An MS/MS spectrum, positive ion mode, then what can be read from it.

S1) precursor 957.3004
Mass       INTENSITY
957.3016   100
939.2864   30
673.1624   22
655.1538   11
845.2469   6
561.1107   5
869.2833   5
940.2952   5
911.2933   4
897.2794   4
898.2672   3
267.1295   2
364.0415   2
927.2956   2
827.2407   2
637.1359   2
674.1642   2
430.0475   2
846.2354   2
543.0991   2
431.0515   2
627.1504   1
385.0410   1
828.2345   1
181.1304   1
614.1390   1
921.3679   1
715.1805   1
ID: Neutral losses: CH2O2 to 911.2933, C2H4O2 to 897.2794. Elutes at 2.9 min.

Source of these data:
Source: Penicillium atrosanguineum
Mass spectrometer: 6545 Q-TOF LC/MS
Preparation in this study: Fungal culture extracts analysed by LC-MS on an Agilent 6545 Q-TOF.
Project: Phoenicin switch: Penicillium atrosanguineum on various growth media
